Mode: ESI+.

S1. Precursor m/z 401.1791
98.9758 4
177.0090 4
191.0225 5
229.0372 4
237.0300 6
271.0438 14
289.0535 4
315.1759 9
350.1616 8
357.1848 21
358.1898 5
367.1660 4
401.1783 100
Tentative composition C17H30NaO9+. Retention time: 296 s.

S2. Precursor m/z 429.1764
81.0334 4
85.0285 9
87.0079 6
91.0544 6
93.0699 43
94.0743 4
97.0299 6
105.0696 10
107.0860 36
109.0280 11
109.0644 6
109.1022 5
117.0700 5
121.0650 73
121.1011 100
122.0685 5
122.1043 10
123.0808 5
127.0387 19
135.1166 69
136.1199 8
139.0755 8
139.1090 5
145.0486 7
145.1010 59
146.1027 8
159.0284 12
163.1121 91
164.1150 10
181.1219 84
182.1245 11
Ion C20H29O10+, likely [M+H]+ of C20H28O10; structure open. Retention time: 267 s.
Assigned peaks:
- 181.1219 = C11H17O2+
- 163.1121 = C11H15O+
- 159.0284 = C6H7O5+
- 145.1010 = C11H13+
- 145.0486 = C6H9O4+
- 139.0755 = C8H11O2+
- 135.1166 = C10H15+
- 127.0387 = C6H7O3+
- 123.0808 = C8H11O+
- 121.1011 = C9H13+
- 121.0650 = C8H9O+
- 117.0700 = C9H9+
- 109.0644 = C7H9O+
- 109.0280 = C6H5O2+
- 107.0860 = C8H11+
- 105.0696 = C8H9+
- 93.0699 = C7H9+
- 91.0544 = C7H7+
- 87.0079 = C3H3O3+
- 85.0285 = C4H5O2+
- 81.0334 = C5H5O+

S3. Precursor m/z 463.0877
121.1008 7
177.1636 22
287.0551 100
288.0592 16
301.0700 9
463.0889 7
[M+H]+ of C21H18O12; probably Luteolin 7-glucuronide, O=C(O)C1OC(Oc2cc(O)c3c(=O)cc(-c4ccc(O)c(O)c4)oc3c2)C(O)C(O)C1O or a near isomer. Retention time: 256 s.
Assigned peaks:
- 463.0889 = C21H19O12+ precursor
- 301.0700 = C16H13O6+
- 287.0551 = C15H11O6+
- 121.1008 = C9H13+
Chance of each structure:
- Scutellarein-7-glucuronide, O=C(O)C1OC(Oc2cc3oc(-c4ccc(O)cc4)cc(=O)c3c(O)c2O)C(O)C(O)C1O as [M+H]+: 0.30
- O=C(O)C1OC(Oc2cc3c(O)cc(O)cc3[o+]c2-c2ccc(O)c(O)c2)C(O)C(O)C1O as [M]+: 0.04
- Luteolin 7-glucuronide, O=C(O)C1OC(Oc2cc(O)c3c(=O)cc(-c4ccc(O)c(O)c4)oc3c2)C(O)C(O)C1O as [M+H]+: 0.04
- Isoscutellarein 8-o-glucuronide, O=C(O)C1OC(Oc2c(O)cc(O)c3c(=O)cc(-c4ccc(O)cc4)oc23)C(O)C(O)C1O as [M+H]+: 0.03
- something else: 0.59

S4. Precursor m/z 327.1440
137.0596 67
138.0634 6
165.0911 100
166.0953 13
Losses from the precursor: C6H10O5 to 165.0911. Ranked ion formulas (unconfirmed): C16H23O7+ (66% of fragment height). If right, neutral C16H22O7, [M+H]+. Assuming C16H23O7+: fragment formulas: 165.0911 C10H13O2+, 137.0596 C8H9O2+. Retention time: 116 s.

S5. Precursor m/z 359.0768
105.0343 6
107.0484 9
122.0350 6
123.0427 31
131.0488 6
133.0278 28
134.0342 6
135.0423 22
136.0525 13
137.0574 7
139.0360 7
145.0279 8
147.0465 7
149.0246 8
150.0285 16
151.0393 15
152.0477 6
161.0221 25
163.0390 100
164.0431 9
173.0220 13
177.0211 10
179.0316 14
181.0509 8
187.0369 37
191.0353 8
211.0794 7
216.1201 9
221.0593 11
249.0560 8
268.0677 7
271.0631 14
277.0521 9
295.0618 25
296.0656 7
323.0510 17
Ion C18H15O8+, likely [M+H]+ of C18H14O8; structure open. Retention time: 239 s.

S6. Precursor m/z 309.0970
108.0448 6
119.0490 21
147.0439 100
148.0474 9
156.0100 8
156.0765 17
Tentative composition C15H17O7+. Retention time: 266 s.
Assigned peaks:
- 147.0439 = C9H7O2+
- 119.0490 = C8H7O+

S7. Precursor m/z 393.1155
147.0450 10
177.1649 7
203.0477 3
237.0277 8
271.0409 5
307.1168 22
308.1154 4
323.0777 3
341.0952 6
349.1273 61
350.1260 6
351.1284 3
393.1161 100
Tentative composition C17H22NaO9+. A better scan would help confirm this. Retention time: 237 s.

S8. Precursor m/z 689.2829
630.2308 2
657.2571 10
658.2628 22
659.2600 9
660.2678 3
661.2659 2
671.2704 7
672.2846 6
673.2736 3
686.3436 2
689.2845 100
Losses from the precursor: H2O to 671.2704. Ranked ion formulas (unconfirmed): C39H42N2NaO8+ (70% of fragment height); C36H41N4O10+ (70% of fragment height). Retention time: 371 s.

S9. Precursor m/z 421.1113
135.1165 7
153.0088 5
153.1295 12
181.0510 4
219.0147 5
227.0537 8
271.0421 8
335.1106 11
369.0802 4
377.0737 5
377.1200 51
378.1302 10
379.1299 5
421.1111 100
Ion C18H22NaO10+, likely [M+Na]+ of C18H22O10; structure open. A better scan would help confirm this. Retention time: 259 s.
Assigned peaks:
- 421.1111 = C18H22NaO10+ precursor
- 377.1200 = C17H22NaO8+ (CO2 lost)
- 335.1106 = C15H20NaO7+ (C3H2O3 lost)
- 271.0421 = C9H12NaO8+
- 135.1165 = C10H15+

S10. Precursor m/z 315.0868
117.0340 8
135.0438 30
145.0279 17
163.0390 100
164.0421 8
Ion C17H15O6+, likely [M+H]+ of C17H14O6; structure open. Retention time: 300 s.
Assigned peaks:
- 163.0390 = C9H7O3+
- 145.0279 = C9H5O2+
- 135.0438 = C8H7O2+
- 117.0340 = C8H5O+
Chance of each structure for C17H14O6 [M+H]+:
- 3,4-Dihydroxycinnamoyl-(Z)-2-(3,4-dihydroxyphenyl)ethenol, O=C(C=Cc1ccc(O)c(O)c1)OC=Cc1ccc(O)c(O)c1: 0.27
- O=C(C=Cc1ccc(O)c(O)c1)Cc1ccc(O)cc1C(=O)O: 0.06
- O=C(C=Cc1ccc(O)c(O)c1)OC=Cc1cc(O)cc(O)c1: 0.04
- something else: 0.63

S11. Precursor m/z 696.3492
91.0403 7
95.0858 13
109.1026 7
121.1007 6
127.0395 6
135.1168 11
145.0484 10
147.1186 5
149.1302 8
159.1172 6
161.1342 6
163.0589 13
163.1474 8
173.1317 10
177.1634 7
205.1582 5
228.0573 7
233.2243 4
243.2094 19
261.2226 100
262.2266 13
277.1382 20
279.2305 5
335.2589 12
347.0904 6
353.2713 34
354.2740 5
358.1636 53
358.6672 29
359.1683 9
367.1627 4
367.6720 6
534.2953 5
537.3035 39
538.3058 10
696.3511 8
By mass alone: 159.1172 C12H15+, 135.1168 C10H15+, 121.1007 C9H13+, 95.0858 C7H11+. Retention time: 388 s.

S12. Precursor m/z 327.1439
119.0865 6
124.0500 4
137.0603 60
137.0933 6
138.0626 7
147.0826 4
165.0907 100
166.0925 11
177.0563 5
Tentative composition C16H23O7+. Another ion of the same compound would help confirm this. Retention time: 226 s.
Assigned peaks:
- 165.0907 = C10H13O2+
- 137.0603 = C8H9O2+

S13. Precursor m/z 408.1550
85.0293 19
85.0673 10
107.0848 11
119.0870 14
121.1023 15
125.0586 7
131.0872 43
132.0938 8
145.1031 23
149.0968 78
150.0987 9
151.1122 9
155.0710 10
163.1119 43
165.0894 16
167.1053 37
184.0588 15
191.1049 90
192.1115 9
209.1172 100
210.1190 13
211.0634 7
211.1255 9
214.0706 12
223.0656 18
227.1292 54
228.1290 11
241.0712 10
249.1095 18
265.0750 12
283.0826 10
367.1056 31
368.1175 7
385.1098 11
By mass alone: 163.1119 C11H15O+, 151.1122 C10H15O+. Retention time: 192 s.

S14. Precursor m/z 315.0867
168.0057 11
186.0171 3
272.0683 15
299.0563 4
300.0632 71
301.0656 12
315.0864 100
Composition C17H15O6+; not identified further. A better scan would help confirm this. Retention time: 334 s.
Assigned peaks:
- 315.0864 = C17H15O6+ precursor
- 300.0632 = C16H12O6+•
- 272.0683 = C15H12O5+•
- 168.0057 = C7H4O5+•

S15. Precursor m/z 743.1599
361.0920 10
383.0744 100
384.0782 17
Tentative composition C36H32NaO16+. Retention time: 301 s.
Assigned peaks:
- 383.0744 = C18H16NaO8+
- 361.0920 = C18H17O8+

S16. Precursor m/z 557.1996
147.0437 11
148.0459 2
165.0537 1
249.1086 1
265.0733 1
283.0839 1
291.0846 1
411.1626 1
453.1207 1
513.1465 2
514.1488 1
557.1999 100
Ion C27H34NaO11+, likely [M+Na]+ of C27H34O11; structure open. Retention time: 267 s.
Assigned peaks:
- 557.1999 = C27H34NaO11+ precursor
- 411.1626 = C18H28NaO9+
- 291.0846 = C13H16NaO6+
- 249.1086 = C12H18NaO4+
- 165.0537 = C9H9O3+
- 147.0437 = C9H7O2+
Chance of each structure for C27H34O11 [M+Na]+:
- O=C(O)CC1CCC(=O)C1CC=CCCOC1OC(COC(=O)C=Cc2ccc(O)cc2)C(O)C(O)C1O (in silico): 0.14
- something else: 0.86

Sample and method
Source given for the study: food metagenome
Mass spectrometer: maXis
Run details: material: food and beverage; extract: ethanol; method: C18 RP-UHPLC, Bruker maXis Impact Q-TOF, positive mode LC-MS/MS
Project: Global Foodomics dataset 3500
Accession: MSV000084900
